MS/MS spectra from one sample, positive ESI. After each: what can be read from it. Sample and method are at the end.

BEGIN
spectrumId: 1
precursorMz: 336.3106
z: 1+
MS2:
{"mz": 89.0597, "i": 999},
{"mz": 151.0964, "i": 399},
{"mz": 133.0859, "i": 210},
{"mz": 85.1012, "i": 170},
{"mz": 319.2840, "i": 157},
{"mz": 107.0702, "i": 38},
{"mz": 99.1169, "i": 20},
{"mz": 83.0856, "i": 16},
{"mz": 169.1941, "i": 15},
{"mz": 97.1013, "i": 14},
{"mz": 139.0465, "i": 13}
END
Neutral losses: NH3 to 319.2840. Peaks explained: 319.2840 C18H39O4+, 151.0964 C6H15O4+, 85.1012 C6H13+. Likely Triethylene Glycol Monododecyl Ether, CCCCCCCCCCCCOCCOCCOCCO or a close isomer (C18H38O4, [M+NH4]+). Class: Organooxygen compounds. RT = 398 s.
Chance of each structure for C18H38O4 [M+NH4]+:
Triethylene Glycol Monododecyl Ether, CCCCCCCCCCCCOCCOCCOCCO 0.72
2-[2-[2-(10-methylundecoxy)ethoxy]ethoxy]ethanol, CC(C)CCCCCCCCCOCCOCCOCCO 0.06
2-[2-[2-(3-methylundecoxy)ethoxy]ethoxy]ethanol, CCCCCCCCC(C)CCOCCOCCOCCO 0.05
2-[2-[2-(9-methylundecoxy)ethoxy]ethoxy]ethanol, CCC(C)CCCCCCCCOCCOCCOCCO 0.04
2-[2-[2-(5-methylundecoxy)ethoxy]ethoxy]ethanol, CCCCCCC(C)CCCCOCCOCCOCCO 0.03
none of these 0.10

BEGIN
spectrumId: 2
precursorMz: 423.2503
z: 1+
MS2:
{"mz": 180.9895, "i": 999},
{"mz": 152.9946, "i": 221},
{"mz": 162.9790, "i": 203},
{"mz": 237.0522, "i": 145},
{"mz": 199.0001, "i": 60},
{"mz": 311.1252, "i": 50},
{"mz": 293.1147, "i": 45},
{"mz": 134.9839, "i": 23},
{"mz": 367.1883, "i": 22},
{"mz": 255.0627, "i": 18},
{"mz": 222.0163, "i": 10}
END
Likely dibutyl 2-dibutoxyphosphorylbutanedioate, CCCCOC(=O)CC(C(=O)OCCCC)P(=O)(OCCCC)OCCCC (C20H39O7P, [M+H]+). RT = 404 s.
Chance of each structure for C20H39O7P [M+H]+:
dibutyl 2-dibutoxyphosphorylbutanedioate, CCCCOC(=O)CC(C(=O)OCCCC)P(=O)(OCCCC)OCCCC 0.75
none of these 0.25

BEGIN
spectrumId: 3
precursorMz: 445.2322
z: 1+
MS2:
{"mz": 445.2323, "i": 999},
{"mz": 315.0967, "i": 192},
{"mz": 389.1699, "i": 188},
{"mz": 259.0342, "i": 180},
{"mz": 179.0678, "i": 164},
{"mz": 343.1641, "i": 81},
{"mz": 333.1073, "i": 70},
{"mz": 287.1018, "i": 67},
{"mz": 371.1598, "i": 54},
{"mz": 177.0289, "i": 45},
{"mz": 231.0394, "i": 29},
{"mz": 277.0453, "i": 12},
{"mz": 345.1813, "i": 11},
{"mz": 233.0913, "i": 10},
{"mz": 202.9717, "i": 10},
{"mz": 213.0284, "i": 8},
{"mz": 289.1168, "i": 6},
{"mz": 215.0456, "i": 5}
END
Neutral losses: C4H8 to 389.1699. [M+Na]+ of C20H39O7P; best candidate, uncertain: dibutyl 2-dibutoxyphosphorylbutanedioate, CCCCOC(=O)CC(C(=O)OCCCC)P(=O)(OCCCC)OCCCC. Class: Organic phosphonic acids and derivatives. RT = 404 s.
Chance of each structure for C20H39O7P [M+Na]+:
dibutyl 2-dibutoxyphosphorylbutanedioate, CCCCOC(=O)CC(C(=O)OCCCC)P(=O)(OCCCC)OCCCC 0.54
CC(C)COC(=O)CC(C(=O)OCC(C)C)P(=O)(OCC(C)C)OCC(C)C (in silico) 0.06
none of these 0.40

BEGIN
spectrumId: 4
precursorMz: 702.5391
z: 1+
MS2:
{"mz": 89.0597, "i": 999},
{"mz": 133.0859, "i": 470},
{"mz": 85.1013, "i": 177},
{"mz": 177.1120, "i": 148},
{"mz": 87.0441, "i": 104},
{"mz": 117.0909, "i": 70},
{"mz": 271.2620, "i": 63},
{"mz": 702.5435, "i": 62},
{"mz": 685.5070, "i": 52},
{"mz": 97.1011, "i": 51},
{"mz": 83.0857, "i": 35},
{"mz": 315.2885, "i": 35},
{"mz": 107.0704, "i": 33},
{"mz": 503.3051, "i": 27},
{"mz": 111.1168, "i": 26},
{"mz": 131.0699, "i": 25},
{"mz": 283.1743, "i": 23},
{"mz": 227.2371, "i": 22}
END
C35H76NO12+; most likely C35H72O12 as [M+NH4]+. No structure assigned. Class: Organooxygen compounds. RT = 409 s.
Chance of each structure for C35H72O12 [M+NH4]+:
CCCCCCCCCCCCCOCCOCCOCCOCCOCCOCCOCCOCCOCCOCCOCCO 0.47
CC(C)CCCCCCCCCCOCCOCCOCCOCCOCCOCCOCCOCCOCCOCCOCCO 0.04
none of these 0.49

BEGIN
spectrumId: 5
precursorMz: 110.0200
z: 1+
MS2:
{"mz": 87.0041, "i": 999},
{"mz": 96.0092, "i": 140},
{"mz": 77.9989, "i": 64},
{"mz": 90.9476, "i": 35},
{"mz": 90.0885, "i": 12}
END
Reads as magnesium adduct ion (MgC2H4N3O+). RT = 409 s

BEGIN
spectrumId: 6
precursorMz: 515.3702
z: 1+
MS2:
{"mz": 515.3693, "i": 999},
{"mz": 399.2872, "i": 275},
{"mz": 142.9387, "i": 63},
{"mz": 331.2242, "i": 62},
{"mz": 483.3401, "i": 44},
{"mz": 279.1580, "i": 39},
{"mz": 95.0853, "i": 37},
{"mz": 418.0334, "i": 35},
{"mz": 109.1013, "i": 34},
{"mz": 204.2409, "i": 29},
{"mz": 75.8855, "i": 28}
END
Tentative composition C30H52NaO5+. RT = 411 s.
Chance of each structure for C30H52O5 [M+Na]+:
CCC(C)(C)C(=O)OC1CCC2(C)C(CCC3C2CC(O)C2(C)C(C(C)CCCOO)CCC32)C1 0.12
none of these 0.88

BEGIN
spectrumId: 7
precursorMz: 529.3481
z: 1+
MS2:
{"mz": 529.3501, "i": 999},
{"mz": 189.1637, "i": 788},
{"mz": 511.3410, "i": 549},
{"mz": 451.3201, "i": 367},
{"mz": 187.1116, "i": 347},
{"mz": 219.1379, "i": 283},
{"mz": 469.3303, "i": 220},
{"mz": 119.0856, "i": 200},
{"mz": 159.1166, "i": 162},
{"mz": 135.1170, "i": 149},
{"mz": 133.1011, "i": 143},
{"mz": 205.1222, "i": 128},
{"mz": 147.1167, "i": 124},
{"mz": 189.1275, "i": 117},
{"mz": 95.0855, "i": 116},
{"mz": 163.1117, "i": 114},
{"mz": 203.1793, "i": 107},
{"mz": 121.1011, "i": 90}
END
Tentative composition C30H50NaO6+. This scan alone may not settle the call. RT = 412 s

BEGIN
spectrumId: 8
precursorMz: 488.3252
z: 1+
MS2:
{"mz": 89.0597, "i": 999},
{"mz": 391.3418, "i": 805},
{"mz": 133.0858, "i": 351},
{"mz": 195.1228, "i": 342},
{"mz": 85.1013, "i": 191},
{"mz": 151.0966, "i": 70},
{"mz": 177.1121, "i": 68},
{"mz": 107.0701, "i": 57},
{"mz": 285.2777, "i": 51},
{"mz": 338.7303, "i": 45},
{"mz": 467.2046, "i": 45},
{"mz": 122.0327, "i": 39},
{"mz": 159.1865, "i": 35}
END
Likely CCCCCCCCCCCCCCOCCOCCOCCOCCOS(=O)(=O)O or a close isomer (C22H46O8S, [M+NH4]+). Class: Organic sulfuric acids and derivatives. RT = 413 s.
Chance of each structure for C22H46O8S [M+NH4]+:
CCCCCCCCCCCCCCOCCOCCOCCOCCOS(=O)(=O)O 0.74
none of these 0.26

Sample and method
Species named by the depositors: Homo sapiens
Acquired on: Q Exactive
This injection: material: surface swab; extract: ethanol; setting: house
Dataset: Homechem LCMS data
Tags: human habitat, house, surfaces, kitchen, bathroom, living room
